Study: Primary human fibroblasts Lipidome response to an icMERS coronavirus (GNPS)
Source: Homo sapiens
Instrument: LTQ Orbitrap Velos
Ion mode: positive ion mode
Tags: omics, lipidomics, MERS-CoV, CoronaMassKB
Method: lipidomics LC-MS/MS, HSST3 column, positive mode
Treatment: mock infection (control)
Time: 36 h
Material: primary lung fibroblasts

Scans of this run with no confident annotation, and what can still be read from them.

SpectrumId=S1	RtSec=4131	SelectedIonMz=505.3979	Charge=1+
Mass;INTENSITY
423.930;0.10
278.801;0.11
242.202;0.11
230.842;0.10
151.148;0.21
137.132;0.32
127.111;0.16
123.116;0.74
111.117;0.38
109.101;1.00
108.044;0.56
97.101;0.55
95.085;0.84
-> Ranked ion formulas (unconfirmed): C30H53N2O4+ (score 0.70, explains 87%). Top candidate: [M+H]+ of C30H52N2O4. If C30H53N2O4+: assigned ions: 151.148 C11H19+, 137.132 C10H17+, 127.111 C8H15O+, 123.116 C9H15+, 111.117 C8H15+, 109.101 C8H13+, 108.044 C6H6NO+, 97.101 C7H13+, 95.085 C7H11+.

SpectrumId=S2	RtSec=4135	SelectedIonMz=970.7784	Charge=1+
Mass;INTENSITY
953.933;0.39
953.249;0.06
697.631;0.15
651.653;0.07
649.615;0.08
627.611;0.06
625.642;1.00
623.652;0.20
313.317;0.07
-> Composition C63H104NO6+; not identified further. This scan alone may not settle the call.

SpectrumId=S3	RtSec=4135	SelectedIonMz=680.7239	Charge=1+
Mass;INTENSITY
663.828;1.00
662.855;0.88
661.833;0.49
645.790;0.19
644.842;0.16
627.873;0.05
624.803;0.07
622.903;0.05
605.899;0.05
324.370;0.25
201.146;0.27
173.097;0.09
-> Reads as inorganic or metal-containing ion. This scan alone may not settle the call. Confidence 0.71.
